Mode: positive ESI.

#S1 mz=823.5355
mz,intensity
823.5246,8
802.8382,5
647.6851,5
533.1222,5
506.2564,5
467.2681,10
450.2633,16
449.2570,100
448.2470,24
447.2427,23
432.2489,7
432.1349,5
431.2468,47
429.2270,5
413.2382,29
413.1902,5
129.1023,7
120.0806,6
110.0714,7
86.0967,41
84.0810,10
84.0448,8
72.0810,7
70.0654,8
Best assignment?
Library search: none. Formula: undetermined. Small ions: 129.1023 C6H13N2O+, 120.0806 C8H10N+, 110.0714 C5H8N3+, 86.0967 C5H12N+, 84.0810 C5H10N+, 84.0448 C4H6NO+, 72.0810 C4H10N+, 70.0654 C4H8N+. Often a marker: 86.0967 (leucine or isoleucine immonium); isomers are possible. It comes off at 5.7 min.

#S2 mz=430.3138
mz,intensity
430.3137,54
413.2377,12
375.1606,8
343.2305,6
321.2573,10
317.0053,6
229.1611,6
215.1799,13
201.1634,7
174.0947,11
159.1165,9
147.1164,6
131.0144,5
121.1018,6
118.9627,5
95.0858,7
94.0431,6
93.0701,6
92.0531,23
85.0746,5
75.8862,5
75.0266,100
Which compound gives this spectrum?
Ion C27H44NOS+, likely [M+H-2H2O]+ of C27H47NO3S; structure open. This scan alone may not settle the call. (p = 0.76). It comes off at 5.9 min.
Candidates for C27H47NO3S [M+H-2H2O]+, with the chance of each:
- CSCCNC(=O)CCC(C)C1CCC2C3C(O)CC4CC(O)CCC4(C)C3CCC12C: 0.17
- CSCCNC(=O)CCC(C)C1CCC2C3CC(O)C4CC(O)CCC4(C)C3CCC12C (in silico): 0.08
- CSCCNC(=O)CCC(C)C1CCC2C3CCC4CC(O)CCC4(C)C3CC(O)C12C: 0.03
- other: 0.72
Fragment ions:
- 430.3137: C27H44NOS+ (precursor)
- 321.2573: C24H33+ (loss of C3H11NOS)
- 215.1799: C16H23+
- 201.1634: C15H21+
- 174.0947: C8H16NOS+
- 159.1165: C12H15+
- 147.1164: C11H15+
- 121.1018: C9H13+
- 95.0858: C7H11+
- 93.0701: C7H9+
- 92.0531: C3H10NS+
- 75.0266: C3H7S+

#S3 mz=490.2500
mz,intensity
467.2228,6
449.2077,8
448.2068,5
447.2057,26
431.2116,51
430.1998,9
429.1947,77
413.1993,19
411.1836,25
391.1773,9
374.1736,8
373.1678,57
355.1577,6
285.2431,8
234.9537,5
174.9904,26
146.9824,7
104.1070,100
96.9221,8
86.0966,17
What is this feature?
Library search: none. Formula: undetermined. Small ions: 104.1070 C5H14NO+, 86.0966 C5H12N+. Often a marker: 104.1070 (choline), 86.0966 (leucine or isoleucine immonium); isomers are possible. It comes off at 5.7 min.

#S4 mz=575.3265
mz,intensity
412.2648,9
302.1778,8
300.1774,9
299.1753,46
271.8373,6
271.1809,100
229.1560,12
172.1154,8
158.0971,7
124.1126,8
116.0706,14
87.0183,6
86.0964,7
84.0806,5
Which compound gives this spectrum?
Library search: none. Formula: undetermined. Small ions: 158.0971 C11H12N+, 124.1126 C8H14N+, 116.0706 C5H10NO2+, 86.0964 C5H12N+, 84.0806 C5H10N+. It comes off at 5.5 min.

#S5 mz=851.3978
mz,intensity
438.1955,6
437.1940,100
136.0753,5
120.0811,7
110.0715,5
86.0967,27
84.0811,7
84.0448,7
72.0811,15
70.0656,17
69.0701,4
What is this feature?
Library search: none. Formula: undetermined. Small ions: 120.0811 C8H10N+, 86.0967 C5H12N+, 84.0811 C5H10N+, 84.0448 C4H6NO+, 72.0811 C4H10N+, 70.0656 C4H8N+. Often a marker: 86.0967 (leucine or isoleucine immonium), 70.0656 (proline immonium); isomers are possible. It comes off at 5.5 min.

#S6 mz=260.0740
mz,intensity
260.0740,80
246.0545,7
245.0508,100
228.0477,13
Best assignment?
Best ion formula, uncertain: C14H14NO2S+. (p = 0.53). It comes off at 5.6 min.
Fragment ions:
- 260.0740: C14H14NO2S+ (precursor)
- 245.0508: C13H11NO2S+•
- 228.0477: C13H10NOS+ (loss of CH4O)

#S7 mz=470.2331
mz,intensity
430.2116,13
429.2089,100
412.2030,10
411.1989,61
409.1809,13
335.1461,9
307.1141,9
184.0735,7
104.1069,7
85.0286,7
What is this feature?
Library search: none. Formula candidates: C18H36N3O11+ (score 0.17, explains 77%). Small ions: 104.1069 C5H14NO+, 85.0286 C4H5O2+. It comes off at 5.7 min.

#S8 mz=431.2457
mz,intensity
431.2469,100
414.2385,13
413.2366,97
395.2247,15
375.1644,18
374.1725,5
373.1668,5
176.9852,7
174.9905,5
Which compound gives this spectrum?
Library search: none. Formula candidates: C25H36ClN2O2+ (score 0.60, explains 56%). If right, neutral C25H35ClN2O2, [M+H]+. Under C25H36ClN2O2+: peaks explained: 413.2366 C25H34ClN2O+, 395.2247 C25H32ClN2+, 373.1668 C21H26ClN2O2+. Mass differences fit H2O to 413.2366, 2 H2O to 395.2247. It comes off at 5.7 min.

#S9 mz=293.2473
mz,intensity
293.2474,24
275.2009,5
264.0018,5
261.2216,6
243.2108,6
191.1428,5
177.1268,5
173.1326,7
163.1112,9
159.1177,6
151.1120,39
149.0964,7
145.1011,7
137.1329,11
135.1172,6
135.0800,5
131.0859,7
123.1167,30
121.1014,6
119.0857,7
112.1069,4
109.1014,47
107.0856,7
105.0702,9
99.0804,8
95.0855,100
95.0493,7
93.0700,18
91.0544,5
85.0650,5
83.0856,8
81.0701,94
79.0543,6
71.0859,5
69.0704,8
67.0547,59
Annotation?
Tentatively the lipid FA 18:3 methyl ester (C19H32O2, [M+H]+). (p = 0.58). It comes off at 5.5 min.
Fragment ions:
- 293.2474: C19H33O2+ (precursor)
- 261.2216: C18H29O+ (loss of CH4O)
- 243.2108: C18H27+ (loss of CH6O2)
- 191.1428: C13H19O+ (loss of C6H14O)
- 177.1268: C12H17O+ (loss of C7H16O)
- 163.1112: C11H15O+ (loss of C8H18O)
- 159.1177: C12H15+ (loss of C7H18O2)
- 151.1120: C10H15O+ (loss of C9H18O)
- 149.0964: C10H13O+ (loss of C9H20O)
- 145.1011: C11H13+ (loss of C8H20O2)
- 137.1329: C10H17+ (loss of C9H16O2)
- 135.1172: C10H15+ (loss of C9H18O2)
- 135.0800: C9H11O+ (loss of C10H22O)
- 131.0859: C10H11+ (loss of C9H22O2)
- 123.1167: C9H15+ (loss of C10H18O2)
- 121.1014: C9H13+ (loss of C10H20O2)
- 119.0857: C9H11+ (loss of C10H22O2)
- 109.1014: C8H13+ (loss of C11H20O2)
- 107.0856: C8H11+ (loss of C11H22O2)
- 105.0702: C8H9+ (loss of C11H24O2)
- 99.0804: C6H11O+ (loss of C13H22O)
- 95.0855: C7H11+ (loss of C12H22O2)
- 95.0493: C6H7O+ (loss of C13H26O)
- 93.0700: C7H9+
- 91.0544: C7H7+
- 85.0650: C5H9O+
- 83.0856: C6H11+
- 81.0701: C6H9+
- 79.0543: C6H7+
- 71.0859: C5H11+
- 69.0704: C5H9+
- 67.0547: C5H7+

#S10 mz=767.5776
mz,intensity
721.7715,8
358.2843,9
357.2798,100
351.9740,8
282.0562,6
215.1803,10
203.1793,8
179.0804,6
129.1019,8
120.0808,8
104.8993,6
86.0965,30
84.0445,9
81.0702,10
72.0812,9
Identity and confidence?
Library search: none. Formula: undetermined. Small ions: 120.0808 C8H10N+, 86.0965 C5H12N+, 84.0445 C4H6NO+, 81.0702 C6H9+, 72.0812 C4H10N+. Often a marker: 86.0965 (leucine or isoleucine immonium); isomers are possible. It comes off at 5.7 min.

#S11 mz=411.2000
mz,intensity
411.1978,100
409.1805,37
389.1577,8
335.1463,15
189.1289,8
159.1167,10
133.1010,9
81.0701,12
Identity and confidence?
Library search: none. Formula: undetermined. Small ions: 159.1167 C12H15+, 133.1010 C10H13+, 81.0701 C6H9+. It comes off at 5.6 min.

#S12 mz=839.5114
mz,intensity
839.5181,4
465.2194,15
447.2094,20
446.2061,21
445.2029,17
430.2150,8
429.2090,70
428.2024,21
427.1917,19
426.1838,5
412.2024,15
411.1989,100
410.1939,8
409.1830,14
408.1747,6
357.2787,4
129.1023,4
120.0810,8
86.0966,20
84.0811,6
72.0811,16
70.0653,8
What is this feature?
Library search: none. Formula: undetermined. Small ions: 120.0810 C8H10N+, 86.0966 C5H12N+, 84.0811 C5H10N+, 72.0811 C4H10N+, 70.0653 C4H8N+. Often a marker: 86.0966 (leucine or isoleucine immonium); isomers are possible. It comes off at 5.7 min.

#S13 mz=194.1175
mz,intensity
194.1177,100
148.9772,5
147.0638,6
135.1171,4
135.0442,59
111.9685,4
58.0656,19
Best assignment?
Tentatively (4-carboxyphenyl)methyl-trimethylazanium, C[N+](C)(C)Cc1ccc(C(=O)O)cc1 (C11H16NO2, [M]+). (p = 0.56). It comes off at 5.8 min.
Candidates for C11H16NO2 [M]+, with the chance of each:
- (4-carboxyphenyl)methyl-trimethylazanium, C[N+](C)(C)Cc1ccc(C(=O)O)cc1: 0.56
- (3-carboxyphenyl)methyl-trimethylazanium, C[N+](C)(C)Cc1cccc(C(=O)O)c1: 0.06
- other: 0.38
Fragment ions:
- 194.1177: C11H16NO2+ (precursor)
- 135.1171: C10H15+ (loss of CHNO2)
- 135.0442: C8H7O2+ (loss of C3H9N)
- 58.0656: C3H8N+ (loss of C8H8O2)

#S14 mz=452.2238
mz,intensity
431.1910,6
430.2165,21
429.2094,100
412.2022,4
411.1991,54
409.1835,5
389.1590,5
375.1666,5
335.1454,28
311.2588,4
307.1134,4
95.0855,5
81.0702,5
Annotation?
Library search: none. Formula: undetermined. Small ions: 95.0855 C7H11+, 81.0702 C6H9+. It comes off at 5.6 min.

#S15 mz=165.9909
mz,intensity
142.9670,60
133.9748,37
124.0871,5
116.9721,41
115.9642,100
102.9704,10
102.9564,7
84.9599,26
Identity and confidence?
Reads as inorganic or metal-containing ion. (p = 0.80). It comes off at 5.9 min.

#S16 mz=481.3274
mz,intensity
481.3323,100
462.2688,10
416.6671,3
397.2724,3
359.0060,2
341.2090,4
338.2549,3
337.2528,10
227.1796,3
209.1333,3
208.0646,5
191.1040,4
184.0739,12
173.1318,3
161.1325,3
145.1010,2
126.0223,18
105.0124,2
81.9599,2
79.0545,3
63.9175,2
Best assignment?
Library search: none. Formula: undetermined. Small ions: 173.1318 C13H17+, 161.1325 C12H17+, 145.1010 C11H13+, 79.0545 C6H7+. It comes off at 5.7 min.

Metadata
Organism: Mus musculus
MS platform: Q Exactive
Preparation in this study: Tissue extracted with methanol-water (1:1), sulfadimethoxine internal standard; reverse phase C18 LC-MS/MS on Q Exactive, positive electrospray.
Extract: methanol-water (1:1)
Method: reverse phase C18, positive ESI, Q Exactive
Project: ABX 3D Mouse Plates 1-16
MassIVE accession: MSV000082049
